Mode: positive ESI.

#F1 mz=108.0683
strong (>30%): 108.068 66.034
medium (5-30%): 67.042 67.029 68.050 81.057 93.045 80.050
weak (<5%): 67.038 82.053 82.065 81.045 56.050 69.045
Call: Neutral losses: HCN to 81.057. Fragments with one fitting formula: 93.045 C5H5N2+, 80.050 C5H6N+, 68.050 C4H6N+, 67.029 C3H3N2+, 66.034 C4H4N+. RT 7.7 min.

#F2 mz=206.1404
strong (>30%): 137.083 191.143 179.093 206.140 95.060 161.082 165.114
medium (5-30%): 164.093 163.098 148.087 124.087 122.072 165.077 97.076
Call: Best ion formula, uncertain: C10H16N5+. (p = 0.68). RT 7.8 min.
Annotated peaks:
- m/z 95.060 C5H7N2+
- m/z 97.076 C5H9N2+
- m/z 122.072 C6H8N3+ loss of C4H8N2
- m/z 124.087 C6H10N3+ loss of C4H6N2
- m/z 137.083 C6H9N4+ loss of C4H7N
- m/z 148.087 C8H10N3+ loss of C2H6N2
- m/z 161.082 C8H9N4+ loss of C2H7N
- m/z 163.098 C8H11N4+ loss of C2H5N
- m/z 164.093 C7H10N5+ loss of C3H6
- m/z 165.114 C8H13N4+ loss of C2H3N
- m/z 206.140 C10H16N5+ (precursor)

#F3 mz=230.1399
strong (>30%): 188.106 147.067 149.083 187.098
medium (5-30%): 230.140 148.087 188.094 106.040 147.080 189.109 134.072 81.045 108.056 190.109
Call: Best ion formula, uncertain: C12H16N5+. Another ion of the same compound would help confirm this. (p = 0.67). RT 7.8 min.
Annotated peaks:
- m/z 81.045 C4H5N2+
- m/z 106.040 C5H4N3+
- m/z 108.056 C5H6N3+
- m/z 134.072 C7H8N3+ loss of C5H8N2
- m/z 147.067 C7H7N4+ loss of C5H9N
- m/z 147.080 C8H9N3+•
- m/z 148.087 C8H10N3+ loss of C4H6N2
- m/z 149.083 C7H9N4+ loss of C5H7N
- m/z 187.098 C10H11N4+ loss of C2H5N
- m/z 188.094 C9H10N5+ loss of C3H6
- m/z 188.106 C10H12N4+•
- m/z 190.109 C9H12N5+ loss of C3H4
- m/z 230.140 C12H16N5+ (precursor)

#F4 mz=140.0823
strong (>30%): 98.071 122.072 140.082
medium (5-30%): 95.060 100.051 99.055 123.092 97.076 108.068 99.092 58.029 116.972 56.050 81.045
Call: Ion C6H10N3O+, likely [M+H]+ of C6H9N3O; structure open. (p = 0.84). RT 7.8 min.
Annotated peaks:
- m/z 56.050 C3H6N+ loss of C3H4N2O
- m/z 58.029 C2H4NO+ loss of C4H6N2
- m/z 81.045 C4H5N2+ loss of C2H5NO
- m/z 95.060 C5H7N2+ loss of CH3NO
- m/z 97.076 C5H9N2+ loss of HNCO
- m/z 98.071 C4H8N3+ loss of C2H2O
- m/z 99.055 C4H7N2O+ loss of C2H3N
- m/z 100.051 C3H6N3O+ loss of C3H4
- m/z 122.072 C6H8N3+ loss of H2O
- m/z 140.082 C6H10N3O+ (precursor)

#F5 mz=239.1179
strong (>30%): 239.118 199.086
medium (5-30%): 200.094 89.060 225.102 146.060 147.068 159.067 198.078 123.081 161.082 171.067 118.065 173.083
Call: Best ion formula, uncertain: C15H15N2O+. This scan alone may not settle the call. RT 7.9 min.

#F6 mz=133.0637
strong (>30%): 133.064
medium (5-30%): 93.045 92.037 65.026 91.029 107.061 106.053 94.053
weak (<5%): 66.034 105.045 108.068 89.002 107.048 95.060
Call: Neutral losses: HCN to 106.053. Fragments with one fitting formula: 105.045 C6H5N2+, 93.045 C5H5N2+, 91.029 C5H3N2+, 66.034 C4H4N+. RT 7.9 min.

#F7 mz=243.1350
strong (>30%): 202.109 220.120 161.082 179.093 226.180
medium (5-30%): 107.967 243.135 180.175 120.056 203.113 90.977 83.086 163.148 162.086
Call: Best ion formula, uncertain: C12H15N6+. Another ion of the same compound would help confirm this. RT 7.9 min.

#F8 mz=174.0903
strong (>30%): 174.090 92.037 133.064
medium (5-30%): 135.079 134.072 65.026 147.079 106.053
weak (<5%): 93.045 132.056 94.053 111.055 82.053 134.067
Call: Neutral losses: HCN to 147.079. Fragments with one fitting formula: 134.072 C7H8N3+, 132.056 C7H6N3+. RT 8.0 min.
